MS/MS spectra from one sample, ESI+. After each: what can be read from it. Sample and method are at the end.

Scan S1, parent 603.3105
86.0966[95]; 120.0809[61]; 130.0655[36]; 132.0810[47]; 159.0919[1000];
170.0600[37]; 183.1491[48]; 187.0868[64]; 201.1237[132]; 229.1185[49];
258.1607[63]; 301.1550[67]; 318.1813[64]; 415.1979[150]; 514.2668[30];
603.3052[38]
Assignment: Low-mass fragments fit 159.0919 C10H11N2+, 120.0809 C8H10N+, 86.0966 C5H12N+. Often a marker: 159.0919 (tryptophan immonium); isomers are possible. Retention time: 307 s.

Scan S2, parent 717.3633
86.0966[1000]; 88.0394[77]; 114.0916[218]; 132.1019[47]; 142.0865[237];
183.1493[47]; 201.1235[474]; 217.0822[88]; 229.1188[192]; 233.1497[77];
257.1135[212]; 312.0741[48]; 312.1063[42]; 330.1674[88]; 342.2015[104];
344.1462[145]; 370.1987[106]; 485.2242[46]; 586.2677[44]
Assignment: Low-mass fragments fit 142.0865 C7H12NO2+, 114.0916 C6H12NO+, 88.0394 C3H6NO2+, 86.0966 C5H12N+. Often a marker: 86.0966 (leucine or isoleucine immonium); isomers are possible. Tentative formulas, best first: C34H57N2O12S+, score 0.23. Retention time: 341 s.

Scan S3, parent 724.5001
86.0967[469] (C5H12N+); 120.0810[103] (C8H10N+); 141.1025[407] (C7H13N2O+); 157.1335[105] (C8H17N2O+); 169.0973[1000] (C8H13N2O2+);
185.1284[76] (C9H17N2O2+); 185.1650[345] (C10H21N2O+); 191.1172[66] (C11H15N2O+); 201.1241[80] (C9H17N2O3+); 213.1600[342] (C11H21N2O2+);
219.1132[74] (C12H15N2O2+); 245.1869[198] (C12H25N2O3+); 268.1659[60] (C13H22N3O3+); 282.1815[430] (C14H24N3O3+); 290.1505[69] (C15H20N3O3+);
312.0268[74]; 312.0587[61] (C10H10N5O7+); 312.2305[57]; 381.2520[64]; 413.2765[804] (C20H37N4O5+);
512.3441[95] (C25H46N5O6+); 593.4030[76] (C30H53N6O6+)
Assignment: C36H66N7O8+; most likely C36H65N7O8 as [M+H]+. No structure assigned. Estimated probability 0.82. Retention time: 324 s.

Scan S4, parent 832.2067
86.0967[53] (C5H12N+); 137.0235[125] (C7H5O3+); 157.0609[45] (C6H9N2O3+); 178.0503[52] (C9H8NO3+); 179.0347[122] (C9H7O4+);
206.0444[119] (C10H8NO4+); 224.0556[1000] (C10H10NO5+); 248.0555[84] (C12H10NO5+); 266.0663[523] (C12H12NO6+); 290.0675[49];
312.0240[38]; 312.0534[51]; 312.0821[33]; 314.0667[34]; 332.0772[104] (C16H14NO7+);
335.0895[54]; 350.0868[39]; 368.0973[66] (C16H18NO9+); 386.1080[122] (C16H20NO10+); 489.1134[113] (C22H21N2O11+);
609.1524[38]
Assignment: C36H38N3O20+; most likely C36H37N3O20 as [M+H]+. No structure assigned. Estimated probability 0.73. Retention time: 333 s.
Ranked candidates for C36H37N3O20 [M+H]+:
  monoglucosyl-enterobactin, O=C(NC1COC(=O)C(NC(=O)c2cccc(O)c2O)COC(=O)C(NC(=O)c2cc(C3OC(CO)C(O)C(O)C3O)cc(O)c2O)COC1=O)c1cccc(O)c1O (0.10)
  something else (0.90)

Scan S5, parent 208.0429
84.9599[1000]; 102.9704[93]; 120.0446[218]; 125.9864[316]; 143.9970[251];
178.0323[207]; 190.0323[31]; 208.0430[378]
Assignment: Likely calcium adduct ion: CaC4H14N3O2S+. Estimated probability 0.56. Retention time: 337 s.

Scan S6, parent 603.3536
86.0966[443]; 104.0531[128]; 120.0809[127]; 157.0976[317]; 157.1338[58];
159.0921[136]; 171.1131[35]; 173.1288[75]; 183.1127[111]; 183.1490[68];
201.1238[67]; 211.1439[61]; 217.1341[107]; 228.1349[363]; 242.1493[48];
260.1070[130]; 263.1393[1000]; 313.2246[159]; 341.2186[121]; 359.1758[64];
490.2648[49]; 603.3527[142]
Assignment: Low-mass fragments fit 173.1288 C8H17N2O2+, 159.0921 C10H11N2+, 157.1338 C8H17N2O+, 157.0976 C7H13N2O2+, 120.0809 C8H10N+, 86.0966 C5H12N+. Often a marker: 86.0966 (leucine or isoleucine immonium); isomers are possible. Tentative formulas, best first: C27H51N6O7S+, score 0.12. Retention time: 298 s.

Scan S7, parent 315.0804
118.0652[31]; 135.0267[40] (C8H7S+); 137.0233[30]; 152.0532[56] (C8H10NS+); 178.0326[92] (C9H8NOS+);
190.0322[181] (C10H8NOS+); 192.0481[65] (C10H10NOS+); 228.0484[118] (C13H10NOS+ loss of C3H5NO2); 254.0638[340] (C15H12NOS+ loss of CH3NO2); 269.0746[142] (C15H13N2OS+ loss of CH2O2);
271.0904[1000] (C15H15N2OS+ loss of CO2); 315.0804[273] (C16H15N2O3S+ (precursor))
Assignment: C16H15N2O3S+; most likely C16H14N2O3S as [M+H]+. No structure assigned. Estimated probability 0.87. Retention time: 327 s.

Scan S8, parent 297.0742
144.0479[230] (C6H10NOS+); 173.0712[79] (C10H9N2O+); 178.0353[55] (C6H12NOS2+); 190.0322[1000] (C10H8NOS+); 207.0589[50] (C10H11N2OS+ loss of C3H6OS);
251.0851[40]; 297.0732[590] (C13H17N2O2S2+ (precursor))
Assignment: [M+H]+ of C13H16N2O2S2, probably OCC1CSC(C2CSC(c3ccccc3O)=N2)N1. Likely class: Phenols. Estimated probability 0.78. Retention time: 342 s.
Ranked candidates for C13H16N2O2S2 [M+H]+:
  OCC1CSC(C2CSC(c3ccccc3O)=N2)N1 (0.78)
  something else (0.22)

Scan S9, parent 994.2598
77.9913[73]; 122.0457[64] (C3H8NO4+); 137.0235[181] (C7H5O3+); 157.0608[169] (C6H9N2O3+); 179.0343[164] (C9H7O4+);
185.9876[56] (C2H4NO9+); 206.0454[74] (C10H8NO4+); 220.0598[61] (C11H10NO4+); 224.0557[93] (C10H10NO5+); 266.0663[1000] (C12H12NO6+);
290.0666[125] (C14H12NO6+); 299.0758[81] (C13H15O8+); 302.0671[73] (C15H12NO6+); 311.8795[75]; 311.9180[87];
311.9485[114]; 311.9782[127]; 332.0758[178] (C16H14NO7+); 350.0883[67] (C16H16NO8+); 368.0972[113] (C16H18NO9+);
386.1082[157] (C16H20NO10+); 825.5364[58]
Assignment: [M+H]+ of C42H47N3O25; a weak lead is diglucosyl-enterobactin, O=C(NC1COC(=O)C(NC(=O)c2cc(C3OC(CO)C(O)C(O)C3O)cc(O)c2O)COC(=O)C(NC(=O)c2cc(C3OC(CO)C(O)C(O)C3O)cc(O)c2O)COC1=O)c1cccc(O)c1O or something close to it. Estimated probability 0.51. Retention time: 297 s.
Ranked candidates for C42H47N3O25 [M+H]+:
  diglucosyl-enterobactin, O=C(NC1COC(=O)C(NC(=O)c2cc(C3OC(CO)C(O)C(O)C3O)cc(O)c2O)COC(=O)C(NC(=O)c2cc(C3OC(CO)C(O)C(O)C3O)cc(O)c2O)COC1=O)c1cccc(O)c1O (0.13)
  something else (0.87)

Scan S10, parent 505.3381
86.0967[1000] (C5H12N+); 104.0530[45]; 120.0810[546] (C8H10N+); 166.0863[39]; 199.1807[425] (C11H23N2O+);
209.0486[52]; 227.1757[368] (C12H23N2O2+); 233.1653[207] (C14H21N2O+); 245.1866[95] (C12H25N2O3+); 261.1606[140] (C15H21N2O2+);
279.1708[405] (C15H23N2O3+); 374.2451[48] (C21H32N3O3+)
Assignment: [M+H]+ of C27H44N4O5; a weak lead is CC(C)CC(N)C(=O)NC(CC(C)C)C(=O)NC(CC(C)C)C(=O)NC(Cc1ccccc1)C(=O)O or something close to it. Likely class: Polypeptides. Estimated probability 0.52. Retention time: 330 s.
Ranked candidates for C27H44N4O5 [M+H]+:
  CC(C)CC(N)C(=O)NC(CC(C)C)C(=O)NC(CC(C)C)C(=O)NC(Cc1ccccc1)C(=O)O (0.16)
  CCC(C)C(N)C(=O)NC(C(=O)NC(C(=O)NC(Cc1ccccc1)C(=O)O)C(C)CC)C(C)CC (0.06)
  something else (0.78)

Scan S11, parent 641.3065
86.0967[195] (C5H12N+); 120.0808[758] (C8H10N+); 130.0651[323] (C9H8N+); 159.0920[645] (C10H11N2+); 170.0599[193] (C11H8NO+);
191.1180[466] (C11H15N2O+); 219.1132[381] (C12H15N2O2+); 234.1278[508] (C17H16N+); 237.1242[205] (C12H17N2O3+); 244.1118[409] (C18H14N+);
261.1391[218] (C18H17N2+); 280.0815[318] (C13H14NO6+); 281.0857[226]; 289.1338[866] (C19H17N2O+); 306.1606[1000] (C19H20N3O+);
308.1608[159] (C15H22N3O4+); 317.1304[171]; 334.1555[854] (C20H20N3O2+); 360.1707[151] (C22H22N3O2+); 388.1683[161];
401.1283[185]; 405.1917[690] (C23H25N4O3+)
Assignment: Likely CC(NC(=O)C(Cc1ccccc1)NC(=O)C(C)NC(=O)C(Cc1ccccc1)NC(=O)C(N)Cc1c[nH]c2ccccc12)C(=O)O or a close isomer (C35H40N6O6, [M+H]+). Likely class: Polypeptides. Estimated probability 0.72. Retention time: 328 s.
Ranked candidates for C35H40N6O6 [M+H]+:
  CC(NC(=O)C(Cc1ccccc1)NC(=O)C(C)NC(=O)C(Cc1ccccc1)NC(=O)C(N)Cc1c[nH]c2ccccc12)C(=O)O (0.72)
  something else (0.28)

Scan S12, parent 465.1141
137.0234[194] (C7H5O3+); 150.0551[45] (C8H8NO2+); 178.0500[116] (C9H8NO3+); 196.0606[147] (C9H10NO4+); 224.0556[1000] (C10H10NO5+)
Assignment: [M+H]+ of C20H20N2O11; best candidate, uncertain: 2,3-dihydroxy-N-benzoylserine dimer, O=C(NC(COC(=O)C(CO)NC(=O)c1cccc(O)c1O)C(=O)O)c1cccc(O)c1O. Estimated probability 0.58. Retention time: 317 s.
Ranked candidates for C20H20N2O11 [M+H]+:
  2,3-dihydroxy-N-benzoylserine dimer, O=C(NC(COC(=O)C(CO)NC(=O)c1cccc(O)c1O)C(=O)O)c1cccc(O)c1O (0.58)
  something else (0.42)

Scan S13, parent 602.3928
86.0966[603] (C5H12N+); 98.0601[35]; 120.0808[320] (C8H10N+); 126.0558[40]; 183.1494[1000] (C10H19N2O+);
199.1810[91] (C11H23N2O+); 211.1443[908] (C11H19N2O2+); 217.1352[95]; 227.1757[74] (C12H23N2O2+); 229.1555[70] (C11H21N2O3+);
233.1654[215] (C14H21N2O+); 245.1284[85] (C14H17N2O2+); 245.1856[110] (C12H25N2O3+); 261.1601[80] (C15H21N2O2+); 279.1708[44] (C15H23N2O3+);
324.2285[190] (C17H30N3O3+); 342.2394[643] (C17H32N3O4+); 358.2125[129] (C20H28N3O3+); 376.2232[60] (C20H30N3O4+); 443.3015[47] (C25H39N4O3+);
471.2949[77]; 602.3957[207] (C32H52N5O6+ (precursor))
Assignment: C32H52N5O6+; most likely C32H51N5O6 as [M+H]+. No structure assigned. Estimated probability 0.88. Retention time: 335 s.

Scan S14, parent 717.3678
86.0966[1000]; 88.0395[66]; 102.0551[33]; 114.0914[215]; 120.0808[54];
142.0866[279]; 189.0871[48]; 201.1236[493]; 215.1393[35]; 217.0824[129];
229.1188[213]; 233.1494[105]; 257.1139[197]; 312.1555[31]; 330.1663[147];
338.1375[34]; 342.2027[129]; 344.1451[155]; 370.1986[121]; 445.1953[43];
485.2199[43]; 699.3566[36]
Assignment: Low-mass fragments fit 142.0866 C7H12NO2+, 120.0808 C8H10N+, 114.0914 C6H12NO+, 88.0395 C3H6NO2+, 86.0966 C5H12N+. Often a marker: 86.0966 (leucine or isoleucine immonium); isomers are possible. Retention time: 341 s.

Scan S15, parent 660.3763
84.0447[502] (C4H6NO+); 86.0966[519] (C5H12N+); 101.0710[938] (C4H9N2O+); 130.0655[413] (C9H8N+); 132.1015[452] (C6H14NO2+);
159.0918[1000] (C10H11N2+); 170.0604[145] (C11H8NO+); 196.1448[185] (C10H18N3O+); 197.1292[220] (C10H17N2O2+); 214.1555[257] (C10H20N3O2+);
230.1124[329] (C7H14N6O3+•); 253.0983[284] (C15H13N2O2+); 270.1238[154] (C15H16N3O2+); 311.9821[147]; 343.1988[132] (C15H27N4O5+);
355.2353[227] (C17H31N4O4+); 356.2215[135]; 373.2470[133]; 398.1817[466]; 416.1938[214] (C20H26N5O5+);
501.2864[116]; 529.2791[269]
Assignment: C32H50N7O8+; most likely C32H49N7O8 as [M+H]+. No structure assigned. Estimated probability 0.81. Retention time: 303 s.

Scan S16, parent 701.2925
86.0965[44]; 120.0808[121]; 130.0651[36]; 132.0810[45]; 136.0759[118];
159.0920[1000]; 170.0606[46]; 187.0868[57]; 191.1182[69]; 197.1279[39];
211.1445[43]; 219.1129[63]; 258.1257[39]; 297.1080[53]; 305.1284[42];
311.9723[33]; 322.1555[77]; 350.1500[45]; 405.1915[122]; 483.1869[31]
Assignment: Low-mass fragments fit 159.0920 C10H11N2+, 136.0759 C8H10NO+, 120.0808 C8H10N+. Often a marker: 159.0920 (tryptophan immonium); isomers are possible. Tentative formulas, best first: C35H45N2O13+, score 0.20. Retention time: 303 s.

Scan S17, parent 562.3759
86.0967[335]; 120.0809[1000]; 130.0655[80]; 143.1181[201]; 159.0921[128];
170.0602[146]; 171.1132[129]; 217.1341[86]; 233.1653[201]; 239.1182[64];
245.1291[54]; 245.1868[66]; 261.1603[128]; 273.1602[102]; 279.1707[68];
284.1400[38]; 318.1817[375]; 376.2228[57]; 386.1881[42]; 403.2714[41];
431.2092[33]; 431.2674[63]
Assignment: Low-mass fragments fit 171.1132 C8H15N2O2+, 159.0921 C10H11N2+, 143.1181 C7H15N2O+, 130.0655 C9H8N+, 120.0809 C8H10N+, 86.0967 C5H12N+. Often a marker: 120.0809 (phenylalanine immonium), 86.0967 (leucine or isoleucine immonium); isomers are possible. Tentative formulas, best first: C33H48N5O3+, score 0.15. Retention time: 337 s.

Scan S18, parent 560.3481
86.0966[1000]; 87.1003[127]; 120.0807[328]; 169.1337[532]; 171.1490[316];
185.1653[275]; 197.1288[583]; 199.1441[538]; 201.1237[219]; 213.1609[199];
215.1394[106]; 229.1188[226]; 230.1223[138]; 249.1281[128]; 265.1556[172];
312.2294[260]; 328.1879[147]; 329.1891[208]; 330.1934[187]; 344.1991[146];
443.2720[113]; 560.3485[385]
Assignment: C26H48N5O8+; most likely C26H47N5O8 as [M+H]+. No structure assigned. The selected precursor is its M+2 isotope peak. Estimated probability 0.71. Retention time: 295 s.

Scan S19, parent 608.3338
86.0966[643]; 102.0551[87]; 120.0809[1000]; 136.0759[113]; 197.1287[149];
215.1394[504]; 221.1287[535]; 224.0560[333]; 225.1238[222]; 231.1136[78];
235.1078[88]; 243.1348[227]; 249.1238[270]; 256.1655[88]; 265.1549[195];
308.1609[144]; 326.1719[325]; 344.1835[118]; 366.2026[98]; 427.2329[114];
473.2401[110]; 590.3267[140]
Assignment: Low-mass fragments fit 136.0759 C8H10NO+, 120.0809 C8H10N+, 102.0551 C4H8NO2+, 86.0966 C5H12N+. Often a marker: 120.0809 (phenylalanine immonium), 86.0966 (leucine or isoleucine immonium); isomers are possible. Tentative formulas, best first: C34H46N3O7+, score 0.50. Retention time: 298 s.

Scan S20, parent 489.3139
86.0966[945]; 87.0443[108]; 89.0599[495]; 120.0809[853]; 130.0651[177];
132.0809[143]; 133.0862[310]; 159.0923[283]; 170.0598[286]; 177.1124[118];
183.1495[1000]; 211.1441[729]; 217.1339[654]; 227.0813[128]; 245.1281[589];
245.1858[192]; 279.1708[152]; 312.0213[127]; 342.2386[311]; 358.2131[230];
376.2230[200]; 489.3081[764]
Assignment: Low-mass fragments fit 159.0923 C10H11N2+, 133.0862 C6H13O3+, 132.0809 C9H10N+, 130.0651 C9H8N+, 120.0809 C8H10N+, 89.0599 C4H9O2+, 87.0443 C4H7O2+, 86.0966 C5H12N+. Often a marker: 159.0923 (tryptophan immonium), 133.0862 (polyethylene glycol unit), 130.0651 (indole methylene); isomers are possible. Retention time: 320 s.

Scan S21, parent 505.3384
86.0966[1000] (C5H12N+); 120.0809[179] (C8H10N+); 166.0867[60] (C9H12NO2+); 199.1807[428] (C11H23N2O+); 209.0478[49];
227.1757[357] (C12H23N2O2+); 233.1642[56] (C14H21N2O+); 279.1707[329] (C15H23N2O3+); 340.2593[34]
Assignment: [M+H]+ of C27H44N4O5; a weak lead is CC(C)CC(N)C(=O)NC(CC(C)C)C(=O)NC(CC(C)C)C(=O)NC(Cc1ccccc1)C(=O)O or something close to it. Likely class: Polypeptides. Estimated probability 0.52. Retention time: 323 s.
Ranked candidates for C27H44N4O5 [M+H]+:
  CC(C)CC(N)C(=O)NC(CC(C)C)C(=O)NC(CC(C)C)C(=O)NC(Cc1ccccc1)C(=O)O (0.16)
  CCC(C)C(N)C(=O)NC(C(=O)NC(C(=O)NC(Cc1ccccc1)C(=O)O)C(C)CC)C(C)CC (0.06)
  something else (0.78)

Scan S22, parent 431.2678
86.0966[1000] (C5H12N+); 120.0811[119] (C8H10N+); 146.0600[42] (C9H8NO+); 159.0919[47] (C10H11N2+); 188.0709[303] (C11H10NO2+);
199.1807[543] (C11H23N2O+); 205.0974[177] (C11H13N2O2+); 227.1757[206] (C12H23N2O2+); 318.1820[61] (C17H24N3O3+)
Assignment: C23H35N4O4+; most likely C23H34N4O4 as [M+H]+. No structure assigned. Likely class: Polypeptides. Estimated probability 0.99. Retention time: 299 s.
Ranked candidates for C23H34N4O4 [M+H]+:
  CC(C)CC(N)C(=O)NC(CC(C)C)C(=O)NC(Cc1c[nH]c2ccccc12)C(=O)O (0.17)
  CCC(C)C(N)C(=O)NC(CC(C)C)C(=O)NC(Cc1c[nH]c2ccccc12)C(=O)O (0.12)
  CCC(C)C(NC(=O)C(N)CC(C)C)C(=O)NC(Cc1c[nH]c2ccccc12)C(=O)O (0.10)
  CCC(C)C(N)C(=O)NC(C(=O)NC(Cc1c[nH]c2ccccc12)C(=O)O)C(C)CC (0.08)
  something else (0.53)

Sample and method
Organism: Escherichia coli
Instrument: Q Exactive
Study design: Benchmarking of a chelomics approach (post-column metal infusion to detect metal-binding compounds) against native metabolomics. Tested on E. coli Nissle culture extracts with domoic acid and on purified siderophore and domoic acid standards.
Sample metadata: treatment: domoic acid; strain: Nissle; material: culture extract; method: chelomics
Dataset: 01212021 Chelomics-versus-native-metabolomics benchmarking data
